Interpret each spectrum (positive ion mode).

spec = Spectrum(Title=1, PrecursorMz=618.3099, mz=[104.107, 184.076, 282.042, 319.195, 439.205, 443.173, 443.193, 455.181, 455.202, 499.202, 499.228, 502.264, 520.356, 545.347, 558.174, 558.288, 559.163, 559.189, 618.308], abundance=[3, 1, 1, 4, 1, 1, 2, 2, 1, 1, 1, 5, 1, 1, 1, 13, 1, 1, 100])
Neutral losses: C2H4O2 to 558.288. Fragments with one fitting formula: 104.107 C5H14NO+. Often a marker: 104.107 (choline); isomers are possible. No formula scored well. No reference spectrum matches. Observed at 1.2 min.

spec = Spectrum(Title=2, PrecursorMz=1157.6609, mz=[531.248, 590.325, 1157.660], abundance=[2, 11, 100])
Ion formula probably C60H100N2NaO14P2+. This ion alone may not settle the call. Observed at 1.2 min.

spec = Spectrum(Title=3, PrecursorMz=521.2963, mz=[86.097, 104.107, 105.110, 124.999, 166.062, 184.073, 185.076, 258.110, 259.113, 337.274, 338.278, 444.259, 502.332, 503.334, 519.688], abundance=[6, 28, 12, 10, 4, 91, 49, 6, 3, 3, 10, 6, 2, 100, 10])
Fragments with one fitting formula: 104.107 C5H14NO+, 86.097 C5H12N+. Often a marker: 104.107 (choline); isomers are possible. No formula scored well. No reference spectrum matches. Observed at 1.4 min.

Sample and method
Sample origin: Mus musculus
Sample metadata: treatment: high-fat diet plus streptozotocin; material: plasma; time: 24 weeks of age; strain: C57BL/6
Data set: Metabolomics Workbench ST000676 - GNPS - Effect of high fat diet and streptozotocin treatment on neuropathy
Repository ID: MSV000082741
